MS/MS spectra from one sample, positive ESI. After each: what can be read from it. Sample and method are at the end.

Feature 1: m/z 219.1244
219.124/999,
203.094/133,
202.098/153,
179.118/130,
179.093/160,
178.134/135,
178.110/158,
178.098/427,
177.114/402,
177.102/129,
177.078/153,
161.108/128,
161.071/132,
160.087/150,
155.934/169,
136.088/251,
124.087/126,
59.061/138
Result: Ion formula C11H15N4O+; adduct and structure open. This scan alone may not settle the call. Confidence 0.94. tR 372 s.

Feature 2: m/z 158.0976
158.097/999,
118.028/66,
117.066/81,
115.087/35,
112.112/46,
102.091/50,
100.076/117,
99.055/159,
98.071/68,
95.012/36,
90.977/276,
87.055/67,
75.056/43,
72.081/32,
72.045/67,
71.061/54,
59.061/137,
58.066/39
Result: No annotation. tR 387 s.

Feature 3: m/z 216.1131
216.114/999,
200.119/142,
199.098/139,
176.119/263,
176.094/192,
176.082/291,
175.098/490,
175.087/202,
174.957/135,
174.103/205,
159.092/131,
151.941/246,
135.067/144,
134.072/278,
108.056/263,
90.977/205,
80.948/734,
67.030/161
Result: Neutral losses: C2H2O to 174.103. Small ions: 134.072 C7H8N3+, 108.056 C5H6N3+, 67.030 C3H3N2+. tR 405 s.

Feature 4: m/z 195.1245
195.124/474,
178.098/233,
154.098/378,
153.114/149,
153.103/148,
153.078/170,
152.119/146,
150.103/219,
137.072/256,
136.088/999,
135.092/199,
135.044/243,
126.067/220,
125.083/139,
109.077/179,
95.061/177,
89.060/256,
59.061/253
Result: Tentative composition C9H15N4O+. This scan alone may not settle the call. Confidence 0.87. tR 405 s.

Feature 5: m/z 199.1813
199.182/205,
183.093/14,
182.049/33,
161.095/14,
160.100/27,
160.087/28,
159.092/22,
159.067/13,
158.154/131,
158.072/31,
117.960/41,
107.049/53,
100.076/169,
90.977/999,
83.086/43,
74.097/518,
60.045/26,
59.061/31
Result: Fragment formulas: 158.154 C9H20NO+, 107.049 C7H7O+, 100.076 C5H10NO+, 74.097 C4H12N+. Tentative composition C11H23N2O+. tR 416 s.

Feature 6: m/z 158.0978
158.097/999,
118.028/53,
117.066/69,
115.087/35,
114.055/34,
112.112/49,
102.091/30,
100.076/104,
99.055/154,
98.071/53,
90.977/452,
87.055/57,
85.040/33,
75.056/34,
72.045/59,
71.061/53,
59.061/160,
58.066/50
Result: No annotation. tR 429 s.

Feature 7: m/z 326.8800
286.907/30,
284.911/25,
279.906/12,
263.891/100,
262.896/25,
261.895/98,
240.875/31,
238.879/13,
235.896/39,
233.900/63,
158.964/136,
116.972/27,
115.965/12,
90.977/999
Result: Likely inorganic or metal-containing ion. Confidence 0.80. tR 452 s.

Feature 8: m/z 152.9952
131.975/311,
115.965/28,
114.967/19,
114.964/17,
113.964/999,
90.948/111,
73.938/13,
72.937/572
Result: Likely inorganic or metal-containing ion. Confidence 0.80. tR 495 s.

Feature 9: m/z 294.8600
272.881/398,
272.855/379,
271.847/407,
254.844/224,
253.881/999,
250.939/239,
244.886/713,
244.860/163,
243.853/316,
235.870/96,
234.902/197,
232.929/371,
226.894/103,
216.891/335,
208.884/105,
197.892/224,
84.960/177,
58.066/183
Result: Likely inorganic or metal-containing ion. Confidence 0.80. tR 506 s.

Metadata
Source: Mus musculus
Instrument: Q Exactive
Study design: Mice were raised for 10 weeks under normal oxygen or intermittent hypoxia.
This injection: material: aorta
Title: 2017 Mouse intermittent hypoxia (IH) - Aorta & pulmonary artery
Tags: intermittent hypoxia, Pulmonary Artery, Aorta
